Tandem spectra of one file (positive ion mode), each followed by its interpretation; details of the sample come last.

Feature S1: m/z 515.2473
MZ 97.0663 INT 0.242 [C6H9O+]; MZ 101.0603 INT 0.198 [C5H9O2+]; MZ 107.0862 INT 0.173 [C8H11+]; MZ 121.0639 INT 0.261; MZ 123.0417 INT 1.000; MZ 123.0813 INT 0.582; MZ 131.0692 INT 0.193; MZ 137.0582 INT 0.320; MZ 137.0970 INT 0.203; MZ 139.0756 INT 0.265 [C8H11O2+]; MZ 163.1114 INT 0.165 [C11H15O+]; MZ 165.0533 INT 0.334; MZ 169.0848 INT 0.180; MZ 177.0886 INT 0.211; MZ 179.0688 INT 0.280; MZ 181.0828 INT 0.650; MZ 183.0630 INT 0.275; MZ 193.0829 INT 0.176; MZ 195.0992 INT 0.339; MZ 197.0776 INT 0.508; MZ 209.0780 INT 0.600; MZ 223.0953 INT 0.513; MZ 237.1091 INT 0.604; MZ 239.0870 INT 0.196; MZ 239.1263 INT 0.202; MZ 251.1266 INT 0.315; MZ 255.1208 INT 0.566; MZ 256.2640 INT 0.211; MZ 267.1201 INT 0.386; MZ 283.2624 INT 0.273; MZ 295.1547 INT 0.238; MZ 313.1606 INT 0.164; MZ 329.1546 INT 0.159 [C11H25N2O9+ loss of C10H10N4]; MZ 385.1824 INT 0.192 [C15H25N6O6+ loss of C6H10O3]; MZ 512.5036 INT 0.161; MZ 513.2690 INT 0.285
ID: Ion formula probably C21H35N6O9+. This spectrum alone may not be enough to confirm it. Eluted at 570 s.

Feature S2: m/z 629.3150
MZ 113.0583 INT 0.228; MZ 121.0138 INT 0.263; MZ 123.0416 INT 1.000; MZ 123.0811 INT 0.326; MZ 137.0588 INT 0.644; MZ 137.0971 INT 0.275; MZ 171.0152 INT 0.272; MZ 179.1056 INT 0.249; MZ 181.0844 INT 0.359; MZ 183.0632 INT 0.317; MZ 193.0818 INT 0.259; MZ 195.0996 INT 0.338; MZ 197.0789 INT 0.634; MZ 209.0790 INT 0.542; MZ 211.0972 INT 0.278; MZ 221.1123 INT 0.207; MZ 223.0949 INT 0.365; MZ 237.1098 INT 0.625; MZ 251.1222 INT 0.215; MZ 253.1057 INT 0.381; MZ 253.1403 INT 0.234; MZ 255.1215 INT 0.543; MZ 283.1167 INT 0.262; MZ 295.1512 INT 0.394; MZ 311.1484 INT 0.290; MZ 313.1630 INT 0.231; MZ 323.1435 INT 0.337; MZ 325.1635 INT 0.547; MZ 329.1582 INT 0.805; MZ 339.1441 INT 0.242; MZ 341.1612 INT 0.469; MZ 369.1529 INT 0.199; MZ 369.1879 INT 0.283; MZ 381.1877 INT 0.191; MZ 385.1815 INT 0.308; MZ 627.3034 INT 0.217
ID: Candidate ion formulas, none certain: C29H50NaO13+, score 0.11. Eluted at 573 s.

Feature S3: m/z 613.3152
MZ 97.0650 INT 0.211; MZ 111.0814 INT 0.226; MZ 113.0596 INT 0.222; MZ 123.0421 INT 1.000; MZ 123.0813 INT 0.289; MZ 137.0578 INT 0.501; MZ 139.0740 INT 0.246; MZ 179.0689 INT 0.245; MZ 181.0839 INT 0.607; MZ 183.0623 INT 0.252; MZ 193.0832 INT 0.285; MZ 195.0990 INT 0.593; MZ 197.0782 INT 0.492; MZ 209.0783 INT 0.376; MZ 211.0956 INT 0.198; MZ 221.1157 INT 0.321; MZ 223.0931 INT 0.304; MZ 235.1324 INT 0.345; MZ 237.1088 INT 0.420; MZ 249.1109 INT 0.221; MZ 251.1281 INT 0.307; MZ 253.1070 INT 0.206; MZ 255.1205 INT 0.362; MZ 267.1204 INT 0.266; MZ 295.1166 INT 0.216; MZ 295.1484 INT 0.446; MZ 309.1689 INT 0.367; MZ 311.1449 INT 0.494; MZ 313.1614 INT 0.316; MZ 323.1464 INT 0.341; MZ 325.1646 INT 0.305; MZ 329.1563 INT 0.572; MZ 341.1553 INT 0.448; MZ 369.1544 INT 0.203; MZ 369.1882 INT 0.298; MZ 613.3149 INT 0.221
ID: Candidate ion formulas, none certain: C36H46NaO7+, score 0.08. Eluted at 577 s.

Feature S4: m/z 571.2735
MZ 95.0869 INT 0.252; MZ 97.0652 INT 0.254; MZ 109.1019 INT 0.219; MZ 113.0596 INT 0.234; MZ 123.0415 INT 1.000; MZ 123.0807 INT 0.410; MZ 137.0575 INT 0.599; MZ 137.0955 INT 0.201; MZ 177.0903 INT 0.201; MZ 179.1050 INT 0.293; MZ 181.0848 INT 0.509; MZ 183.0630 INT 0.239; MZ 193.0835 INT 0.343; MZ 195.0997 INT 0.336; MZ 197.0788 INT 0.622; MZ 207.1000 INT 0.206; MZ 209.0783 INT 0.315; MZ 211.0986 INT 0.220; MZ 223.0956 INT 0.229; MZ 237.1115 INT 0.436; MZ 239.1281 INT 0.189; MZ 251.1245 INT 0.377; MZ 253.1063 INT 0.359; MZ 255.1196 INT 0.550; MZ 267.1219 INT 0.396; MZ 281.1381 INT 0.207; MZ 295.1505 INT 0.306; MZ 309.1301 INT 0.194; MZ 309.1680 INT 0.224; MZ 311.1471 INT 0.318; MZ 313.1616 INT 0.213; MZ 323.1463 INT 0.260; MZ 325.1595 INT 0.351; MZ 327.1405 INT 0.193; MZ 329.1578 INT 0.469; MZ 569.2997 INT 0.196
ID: Small ions: 109.1019 C8H13+, 95.0869 C7H11+. Eluted at 585 s.

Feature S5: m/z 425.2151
MZ 95.0846 INT 0.181; MZ 97.0657 INT 0.220 [C6H9O+]; MZ 109.0656 INT 0.219 [C7H9O+]; MZ 109.1024 INT 0.557 [C8H13+]; MZ 111.0816 INT 0.192 [C7H11O+]; MZ 121.1020 INT 0.195; MZ 123.0424 INT 0.986; MZ 123.0810 INT 0.522; MZ 123.1184 INT 0.205 [C9H15+]; MZ 137.0576 INT 0.311; MZ 137.0958 INT 0.291; MZ 137.1311 INT 0.195; MZ 139.0753 INT 0.200 [C8H11O2+]; MZ 153.0526 INT 0.217 [C6H10NaO3+]; MZ 163.0748 INT 0.227; MZ 165.0521 INT 0.176 [C7H10NaO3+]; MZ 165.0877 INT 0.176 [C8H14NaO2+]; MZ 177.0882 INT 0.351; MZ 179.0682 INT 0.458; MZ 179.1051 INT 0.347 [C9H16NaO2+]; MZ 181.0840 INT 0.454; MZ 183.0631 INT 0.312; MZ 193.0840 INT 0.345; MZ 195.0980 INT 0.539; MZ 197.0761 INT 0.208; MZ 207.0996 INT 0.204 [C10H16NaO3+]; MZ 209.0798 INT 0.462; MZ 221.1148 INT 0.208 [C11H18NaO3+]; MZ 223.0956 INT 0.302; MZ 235.1304 INT 0.536; MZ 237.1102 INT 1.000; MZ 239.0949 INT 0.210; MZ 267.1188 INT 0.176; MZ 277.1393 INT 0.175; MZ 295.1525 INT 0.545; MZ 425.2154 INT 0.465 [precursor]
ID: Ion C20H34NaO8+, likely [M+Na]+ of C20H34O8; structure open. Eluted at 592 s.

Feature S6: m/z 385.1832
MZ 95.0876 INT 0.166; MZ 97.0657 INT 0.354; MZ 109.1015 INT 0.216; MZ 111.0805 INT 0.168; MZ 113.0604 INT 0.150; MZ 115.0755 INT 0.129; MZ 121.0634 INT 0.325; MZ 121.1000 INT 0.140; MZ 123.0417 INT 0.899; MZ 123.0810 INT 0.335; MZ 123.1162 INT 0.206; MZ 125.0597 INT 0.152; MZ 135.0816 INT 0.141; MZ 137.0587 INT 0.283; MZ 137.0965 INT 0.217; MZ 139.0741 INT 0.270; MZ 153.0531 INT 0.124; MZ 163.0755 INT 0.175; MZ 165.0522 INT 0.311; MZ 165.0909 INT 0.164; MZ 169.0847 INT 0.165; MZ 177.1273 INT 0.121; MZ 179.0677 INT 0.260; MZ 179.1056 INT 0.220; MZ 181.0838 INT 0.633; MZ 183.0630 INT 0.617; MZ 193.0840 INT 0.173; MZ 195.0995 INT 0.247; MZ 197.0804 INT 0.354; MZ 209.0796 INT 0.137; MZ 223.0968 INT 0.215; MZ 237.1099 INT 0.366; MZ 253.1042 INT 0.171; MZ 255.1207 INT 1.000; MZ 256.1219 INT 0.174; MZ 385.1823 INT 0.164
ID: Candidate ion formulas, none certain: C17H30NaO8+, score 0.10. Small ions: 109.1015 C8H13+. Eluted at 598 s.

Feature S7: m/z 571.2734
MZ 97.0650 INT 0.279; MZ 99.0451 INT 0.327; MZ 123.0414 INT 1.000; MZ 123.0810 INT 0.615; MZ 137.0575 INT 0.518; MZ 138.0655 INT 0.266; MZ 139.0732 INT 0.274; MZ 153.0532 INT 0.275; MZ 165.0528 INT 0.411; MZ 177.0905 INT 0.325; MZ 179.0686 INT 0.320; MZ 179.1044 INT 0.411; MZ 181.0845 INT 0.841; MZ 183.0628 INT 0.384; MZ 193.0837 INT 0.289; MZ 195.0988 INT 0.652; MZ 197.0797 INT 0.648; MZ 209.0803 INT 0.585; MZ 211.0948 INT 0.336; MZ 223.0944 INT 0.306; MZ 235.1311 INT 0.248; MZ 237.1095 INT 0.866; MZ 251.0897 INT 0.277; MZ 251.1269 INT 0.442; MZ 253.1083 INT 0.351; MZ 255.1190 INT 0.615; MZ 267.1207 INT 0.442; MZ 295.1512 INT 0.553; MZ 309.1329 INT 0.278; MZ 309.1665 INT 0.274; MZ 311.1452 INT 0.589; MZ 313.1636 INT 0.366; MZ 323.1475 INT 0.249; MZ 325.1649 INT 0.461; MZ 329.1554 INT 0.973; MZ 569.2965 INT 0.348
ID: Candidate ion formulas, none certain: C26H44NaO12+, score 0.14. Eluted at 598 s.

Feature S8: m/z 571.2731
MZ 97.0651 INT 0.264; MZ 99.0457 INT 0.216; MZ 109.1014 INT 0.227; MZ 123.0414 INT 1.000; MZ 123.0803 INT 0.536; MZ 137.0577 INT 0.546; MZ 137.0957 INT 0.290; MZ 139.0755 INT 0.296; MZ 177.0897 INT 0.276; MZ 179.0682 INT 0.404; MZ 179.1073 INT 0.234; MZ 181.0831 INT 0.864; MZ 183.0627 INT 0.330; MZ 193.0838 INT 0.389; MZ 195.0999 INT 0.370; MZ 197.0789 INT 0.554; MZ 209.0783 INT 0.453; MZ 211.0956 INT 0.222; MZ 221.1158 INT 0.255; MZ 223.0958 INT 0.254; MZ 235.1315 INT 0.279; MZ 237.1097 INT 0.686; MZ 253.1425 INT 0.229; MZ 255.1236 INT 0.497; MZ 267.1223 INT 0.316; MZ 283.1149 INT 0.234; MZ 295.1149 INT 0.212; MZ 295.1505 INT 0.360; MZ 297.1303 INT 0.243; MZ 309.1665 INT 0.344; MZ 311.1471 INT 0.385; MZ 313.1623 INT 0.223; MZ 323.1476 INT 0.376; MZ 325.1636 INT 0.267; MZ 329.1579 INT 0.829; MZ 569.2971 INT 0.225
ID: Candidate ion formulas, none certain: C26H44NaO12+, score 0.12. Small ions: 109.1014 C8H13+, 99.0457 C5H7O2+. Eluted at 599 s.

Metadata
Organism: Vigna unguiculata
Instrument: maXis
Study design: Untargeted mass spectrometry of methanol extracts from legume (cowpea) food samples, part of a legume consumption study that also involved human urine. Samples are cowpea varieties and a few complex food samples, with blanks.
Strain: ADUA
Method: 2-fold diluted
Extract: methanol
Title: legume consumption untargeted MS data
Repository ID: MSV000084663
